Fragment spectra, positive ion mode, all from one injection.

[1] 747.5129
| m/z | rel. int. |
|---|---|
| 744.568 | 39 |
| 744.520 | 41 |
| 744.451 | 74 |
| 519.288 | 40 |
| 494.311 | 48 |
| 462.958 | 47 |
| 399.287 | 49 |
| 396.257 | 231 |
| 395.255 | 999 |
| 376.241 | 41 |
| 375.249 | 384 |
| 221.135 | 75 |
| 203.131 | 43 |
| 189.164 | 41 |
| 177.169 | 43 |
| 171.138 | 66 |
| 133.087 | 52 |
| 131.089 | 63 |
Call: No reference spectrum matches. Formula: undetermined. By mass alone: 171.138 C10H19O2+. RT 396 s.

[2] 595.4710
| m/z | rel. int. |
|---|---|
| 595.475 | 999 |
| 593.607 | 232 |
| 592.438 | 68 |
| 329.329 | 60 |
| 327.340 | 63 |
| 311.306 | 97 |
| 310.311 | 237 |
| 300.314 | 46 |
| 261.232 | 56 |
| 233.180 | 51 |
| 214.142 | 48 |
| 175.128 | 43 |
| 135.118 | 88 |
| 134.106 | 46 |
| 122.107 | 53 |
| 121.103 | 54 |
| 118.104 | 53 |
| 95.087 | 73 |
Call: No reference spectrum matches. Formula: undetermined. RT 566 s.

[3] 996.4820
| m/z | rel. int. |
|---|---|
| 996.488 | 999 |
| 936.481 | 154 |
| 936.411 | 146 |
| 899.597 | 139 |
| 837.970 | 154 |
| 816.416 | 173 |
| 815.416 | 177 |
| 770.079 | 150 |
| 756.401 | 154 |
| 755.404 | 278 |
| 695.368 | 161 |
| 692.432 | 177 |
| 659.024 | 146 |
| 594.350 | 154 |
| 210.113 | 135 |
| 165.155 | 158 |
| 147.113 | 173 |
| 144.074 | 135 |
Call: Ion formula probably C48H76NaO20+. The selected precursor is its M+1 isotope peak. RT 395 s.

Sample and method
Sample origin: Homo sapiens
MS platform: maXis impact HD
Sample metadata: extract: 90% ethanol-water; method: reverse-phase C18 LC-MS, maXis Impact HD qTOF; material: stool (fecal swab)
Title: American Gut Phase 1 - Metabolomics
